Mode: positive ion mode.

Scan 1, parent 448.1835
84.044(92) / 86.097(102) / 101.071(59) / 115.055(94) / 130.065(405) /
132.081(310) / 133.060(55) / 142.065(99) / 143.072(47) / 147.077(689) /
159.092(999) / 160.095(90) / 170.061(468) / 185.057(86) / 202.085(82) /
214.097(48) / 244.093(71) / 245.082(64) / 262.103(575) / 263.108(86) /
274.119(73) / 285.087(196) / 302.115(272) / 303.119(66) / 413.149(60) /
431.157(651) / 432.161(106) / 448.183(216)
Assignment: [M+H]+ of C20H25N5O7; probably NC(=O)CCC(NC(=O)C(CC(=O)O)NC(=O)C(N)Cc1c[nH]c2ccccc12)C(=O)O or a near isomer. Class: Polypeptides. (p = 0.71). Observed at 0.8 min.
Peak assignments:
- 448.183 C20H26N5O7+ (precursor)
- 431.157 C20H23N4O7+ (NH3 lost)
- 302.115 C15H16N3O4+ (C5H10N2O3 lost)
- 285.087 C15H13N2O4+ (C5H13N3O3 lost)
- 274.119 C14H16N3O3+ (C6H10N2O4 lost)
- 262.103 C9H16N3O6+ (C11H10N2O lost)
- 244.093 C9H14N3O5+
- 214.097 C12H12N3O+
- 185.057 C7H9N2O4+
- 170.061 C11H8NO+
- 159.092 C10H11N2+
- 147.077 C5H11N2O3+
- 142.065 C10H8N+
- 133.060 C4H9N2O3+
- 132.081 C9H10N+
- 130.065 C9H8N+
- 115.055 C9H7+
- 101.071 C4H9N2O+
- 86.097 C5H12N+
- 84.044 C4H6NO+
Candidates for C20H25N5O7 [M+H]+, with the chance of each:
- NC(=O)CCC(NC(=O)C(CC(=O)O)NC(=O)C(N)Cc1c[nH]c2ccccc12)C(=O)O, p=0.71
- not listed, p=0.29

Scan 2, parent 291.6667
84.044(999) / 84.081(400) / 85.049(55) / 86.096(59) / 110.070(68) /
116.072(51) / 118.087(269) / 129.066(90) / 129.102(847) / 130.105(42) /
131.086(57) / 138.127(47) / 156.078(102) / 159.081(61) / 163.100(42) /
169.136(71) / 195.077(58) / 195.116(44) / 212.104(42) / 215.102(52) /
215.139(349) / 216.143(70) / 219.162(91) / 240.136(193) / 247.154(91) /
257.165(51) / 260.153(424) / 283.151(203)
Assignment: Small ions: 86.096 C5H12N+, 84.081 C5H10N+, 84.044 C4H6NO+. Formula: undetermined. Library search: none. Observed at 0.8 min.

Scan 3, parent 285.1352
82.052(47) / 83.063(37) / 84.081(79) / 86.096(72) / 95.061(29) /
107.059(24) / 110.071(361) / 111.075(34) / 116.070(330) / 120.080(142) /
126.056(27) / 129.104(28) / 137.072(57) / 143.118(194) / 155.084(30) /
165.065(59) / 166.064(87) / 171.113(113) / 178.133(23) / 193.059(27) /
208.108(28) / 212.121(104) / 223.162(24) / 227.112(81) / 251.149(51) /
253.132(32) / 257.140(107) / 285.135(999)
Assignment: [M+H]+ of C15H16N4O2; a weak lead is CYCLO(-HIS-PHE), O=C1NC(Cc2cnc[nH]2)C(=O)NC1Cc1ccccc1 or something close to it. Class: Carboxylic acids and derivatives. (p = 0.59). Observed at 0.8 min.
Peak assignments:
- 285.135 C15H17N4O2+ (precursor)
- 257.140 C14H17N4O+ (CO lost)
- 208.108 C10H14N3O2+ (C5H3N lost)
- 165.065 C8H9N2O2+ (C7H8N2 lost)
- 137.072 C7H9N2O+ (C8H8N2O lost)
- 120.080 C8H10N+ (C7H7N3O2 lost)
- 116.070 C5H10NO2+ (C10H7N3 lost)
- 110.071 C5H8N3+ (C10H9NO2 lost)
- 95.061 C5H7N2+ (C10H10N2O2 lost)
- 86.096 C5H12N+ (C10H5N3O2 lost)
- 84.081 C5H10N+
Candidates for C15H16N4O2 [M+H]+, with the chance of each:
- CYCLO(-HIS-PHE), O=C1NC(Cc2cnc[nH]2)C(=O)NC1Cc1ccccc1, p=0.59
- not listed, p=0.41

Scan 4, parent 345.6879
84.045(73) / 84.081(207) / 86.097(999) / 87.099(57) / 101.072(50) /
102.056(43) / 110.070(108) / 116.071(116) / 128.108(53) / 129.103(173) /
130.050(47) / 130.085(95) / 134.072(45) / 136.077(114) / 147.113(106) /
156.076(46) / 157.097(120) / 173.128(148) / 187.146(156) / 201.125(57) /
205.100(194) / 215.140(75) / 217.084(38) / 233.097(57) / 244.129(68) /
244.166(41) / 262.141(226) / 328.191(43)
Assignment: Small ions: 136.077 C8H10NO+, 128.108 C7H14NO+, 116.071 C5H10NO2+, 86.097 C5H12N+, 84.081 C5H10N+, 84.045 C4H6NO+. Formula: undetermined. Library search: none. Observed at 0.8 min.

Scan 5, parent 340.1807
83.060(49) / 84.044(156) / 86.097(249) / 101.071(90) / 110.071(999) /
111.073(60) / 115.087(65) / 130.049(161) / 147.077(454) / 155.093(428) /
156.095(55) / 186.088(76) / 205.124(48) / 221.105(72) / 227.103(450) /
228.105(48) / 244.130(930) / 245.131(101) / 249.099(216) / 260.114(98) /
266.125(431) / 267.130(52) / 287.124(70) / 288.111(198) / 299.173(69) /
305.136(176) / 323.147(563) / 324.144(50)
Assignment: Small ions: 130.049 C5H8NO3+, 115.087 C5H11N2O+, 101.071 C4H9N2O+, 86.097 C5H12N+, 84.044 C4H6NO+. Formula: undetermined. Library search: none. Observed at 0.9 min.

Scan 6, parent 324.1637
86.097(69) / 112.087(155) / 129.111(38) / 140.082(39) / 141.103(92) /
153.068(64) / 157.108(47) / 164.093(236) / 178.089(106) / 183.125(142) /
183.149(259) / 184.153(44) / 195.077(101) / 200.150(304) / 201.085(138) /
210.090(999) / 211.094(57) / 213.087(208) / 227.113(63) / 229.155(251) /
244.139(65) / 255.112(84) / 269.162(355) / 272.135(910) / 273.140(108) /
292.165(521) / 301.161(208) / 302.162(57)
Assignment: Small ions: 141.103 C7H13N2O+, 86.097 C5H12N+. Formula: undetermined. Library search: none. Observed at 0.9 min.

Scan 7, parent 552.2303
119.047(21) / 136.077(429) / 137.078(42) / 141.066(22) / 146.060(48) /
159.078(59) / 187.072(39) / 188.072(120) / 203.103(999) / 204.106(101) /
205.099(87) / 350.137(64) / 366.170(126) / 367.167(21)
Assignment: [M+H]+ of C24H33N5O10; a weak lead is CC(NC(=O)C(N)CC(=O)O)C(=O)NC(Cc1ccc(O)cc1)C(=O)N1CCCC1C(=O)NC(CO)C(=O)O or something close to it. Class: Polypeptides. (p = 0.54). Observed at 0.9 min.
Peak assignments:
- 366.170 C22H24NO4+ (C2H10N4O6 lost)
- 203.103 C8H15N2O4+
- 188.072 C11H10NO2+
- 159.078 C6H11N2O3+
- 146.060 C9H8NO+
- 136.077 C8H10NO+
Candidates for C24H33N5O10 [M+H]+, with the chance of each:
- CC(NC(=O)C(N)CC(=O)O)C(=O)NC(Cc1ccc(O)cc1)C(=O)N1CCCC1C(=O)NC(CO)C(=O)O, p=0.54
- not listed, p=0.46

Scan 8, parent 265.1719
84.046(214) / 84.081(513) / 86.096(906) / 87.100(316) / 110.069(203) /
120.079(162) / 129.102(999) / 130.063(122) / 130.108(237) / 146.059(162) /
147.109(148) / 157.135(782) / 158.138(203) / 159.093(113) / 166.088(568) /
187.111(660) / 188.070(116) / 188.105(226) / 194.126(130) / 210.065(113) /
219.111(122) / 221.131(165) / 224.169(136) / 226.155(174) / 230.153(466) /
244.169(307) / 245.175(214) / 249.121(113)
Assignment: Small ions: 157.135 C8H17N2O+, 86.096 C5H12N+, 84.081 C5H10N+. Formula: undetermined. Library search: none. Observed at 0.9 min.

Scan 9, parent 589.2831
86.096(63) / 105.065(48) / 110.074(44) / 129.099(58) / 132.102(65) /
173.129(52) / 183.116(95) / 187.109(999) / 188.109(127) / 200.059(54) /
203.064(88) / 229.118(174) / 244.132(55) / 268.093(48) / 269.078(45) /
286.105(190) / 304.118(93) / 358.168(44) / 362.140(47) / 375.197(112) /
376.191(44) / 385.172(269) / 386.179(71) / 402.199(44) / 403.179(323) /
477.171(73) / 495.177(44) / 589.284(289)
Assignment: Best ion formula, uncertain: C24H41N6O11+. A better scan would help confirm this. Observed at 1.0 min.

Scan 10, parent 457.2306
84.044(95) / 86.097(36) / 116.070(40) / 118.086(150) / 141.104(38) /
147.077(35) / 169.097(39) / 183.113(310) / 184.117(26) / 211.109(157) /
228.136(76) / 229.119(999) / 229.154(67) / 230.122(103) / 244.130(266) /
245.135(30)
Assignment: [2M+H]+ of C10H16N2O4; a weak lead is Pyroglutamylvaline, CC(C)C(NC(=O)C1CCC(=O)N1)C(=O)O or something close to it. Class: Carboxylic acids and derivatives. This ion alone may not settle the call. (p = 0.52). Observed at 1.0 min.
Peak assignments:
- 244.130 C10H18N3O4+
- 229.154 C11H21N2O3+
- 229.119 C10H17N2O4+
- 211.109 C10H15N2O3+
- 183.113 C9H15N2O2+
- 118.086 C5H12NO2+
- 84.044 C4H6NO+

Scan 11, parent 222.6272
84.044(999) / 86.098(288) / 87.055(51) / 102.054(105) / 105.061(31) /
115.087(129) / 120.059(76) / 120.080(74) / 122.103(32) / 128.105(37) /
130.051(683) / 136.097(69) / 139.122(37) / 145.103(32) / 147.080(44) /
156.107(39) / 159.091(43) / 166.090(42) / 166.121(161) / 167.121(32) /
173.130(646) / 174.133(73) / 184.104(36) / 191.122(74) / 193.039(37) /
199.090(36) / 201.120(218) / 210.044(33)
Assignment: Formula: undetermined. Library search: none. Observed at 1.0 min.

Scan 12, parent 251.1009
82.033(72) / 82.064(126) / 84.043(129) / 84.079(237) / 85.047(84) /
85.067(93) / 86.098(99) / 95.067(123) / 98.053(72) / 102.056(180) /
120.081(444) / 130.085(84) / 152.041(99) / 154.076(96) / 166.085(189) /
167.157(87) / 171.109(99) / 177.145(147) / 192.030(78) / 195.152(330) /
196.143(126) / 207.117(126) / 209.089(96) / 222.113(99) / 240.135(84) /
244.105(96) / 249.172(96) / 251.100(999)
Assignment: Ion formula C10H16N2NaO4+; adduct and structure open. This ion alone may not settle the call. Observed at 1.0 min.

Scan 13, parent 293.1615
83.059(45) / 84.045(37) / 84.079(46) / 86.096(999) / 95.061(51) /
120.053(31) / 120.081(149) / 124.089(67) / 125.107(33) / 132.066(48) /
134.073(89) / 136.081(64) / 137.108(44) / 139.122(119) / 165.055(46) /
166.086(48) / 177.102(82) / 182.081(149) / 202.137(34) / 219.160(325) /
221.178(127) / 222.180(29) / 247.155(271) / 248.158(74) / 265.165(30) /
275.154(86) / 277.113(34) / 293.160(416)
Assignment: Ion formula C14H21N4O3+; adduct and structure open. Class: Carboxylic acids and derivatives. A better scan would help confirm this. (p = 0.97). Observed at 1.0 min.
Peak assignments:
- 293.160 C14H21N4O3+ (precursor)
- 247.155 C13H19N4O+ (CH2O2 lost)
- 219.160 C12H19N4+ (C2H2O3 lost)
- 182.081 C9H12NO3+ (C5H9N3 lost)
- 177.102 C10H13N2O+ (C4H8N2O2 lost)
- 166.086 C9H12NO2+ (C5H9N3O lost)
- 165.055 C9H9O3+ (C5H12N4 lost)
- 139.122 C8H15N2+ (C6H6N2O3 lost)
- 137.108 C8H13N2+ (C6H8N2O3 lost)
- 132.066 C5H10NO3+ (C9H11N3 lost)
- 120.081 C8H10N+ (C6H11N3O3 lost)
- 95.061 C5H7N2+ (C9H14N2O3 lost)
- 86.096 C5H12N+
- 83.059 C4H7N2+

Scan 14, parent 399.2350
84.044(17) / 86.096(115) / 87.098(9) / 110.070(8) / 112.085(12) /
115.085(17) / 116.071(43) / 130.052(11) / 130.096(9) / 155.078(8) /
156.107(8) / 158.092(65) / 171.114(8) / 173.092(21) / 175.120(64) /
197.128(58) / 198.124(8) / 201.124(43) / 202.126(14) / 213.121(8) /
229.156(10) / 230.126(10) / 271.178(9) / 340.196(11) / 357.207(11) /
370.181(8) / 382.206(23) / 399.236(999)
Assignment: [M+H]+ of C17H30N6O5; probably Pyroglutamylisoleucylarginine, CCC(C)C(NC(=O)C1CCC(=O)N1)C(=O)NC(CCCN=C(N)N)C(=O)O or a near isomer. Class: Polypeptides. (p = 0.79). Observed at 1.0 min.
Peak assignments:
- 399.236 C17H31N6O5+ (precursor)
- 382.206 C17H28N5O5+ (NH3 lost)
- 230.126 C8H16N5O3+ (C9H15NO2 lost)
- 229.156 C11H21N2O3+ (C6H10N4O2 lost)
- 213.121 C5H17N4O5+ (C12H14N2 lost)
- 201.124 C9H17N2O3+ (C8H14N4O2 lost)
- 198.124 C9H16N3O2+
- 173.092 C7H13N2O3+
- 171.114 C8H15N2O2+
- 158.092 C6H12N3O2+
- 116.071 C5H10NO2+
- 86.096 C5H12N+
- 84.044 C4H6NO+
Candidates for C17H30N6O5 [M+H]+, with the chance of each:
- CC(C)CC(NC(=O)C1CCC(=O)N1)C(=O)NC(CCCN=C(N)N)C(=O)O, p=0.13
- Pyroglutamylisoleucylarginine, CCC(C)C(NC(=O)C1CCC(=O)N1)C(=O)NC(CCCN=C(N)N)C(=O)O, p=0.08
- not listed, p=0.79

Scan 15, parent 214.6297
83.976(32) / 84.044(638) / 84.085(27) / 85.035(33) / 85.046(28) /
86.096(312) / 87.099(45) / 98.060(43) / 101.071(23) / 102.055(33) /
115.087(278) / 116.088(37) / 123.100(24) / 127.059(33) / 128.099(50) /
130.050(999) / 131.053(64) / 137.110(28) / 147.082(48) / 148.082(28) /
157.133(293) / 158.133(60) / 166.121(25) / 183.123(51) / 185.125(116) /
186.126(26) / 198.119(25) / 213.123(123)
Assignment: Formula: undetermined. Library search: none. Observed at 1.0 min.

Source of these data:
Organism: Escherichia coli
MS platform: maXis 4G
Preparation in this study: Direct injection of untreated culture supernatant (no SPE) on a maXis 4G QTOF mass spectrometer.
Material: culture supernatant
Method: direct injection, maXis 4G
Extract: untreated, no SPE
Setting: American Gut bloom isolates
Title: AMG Bloom Attack untreated supernatant
Keywords: bloom, bacteria, cultures
Accession: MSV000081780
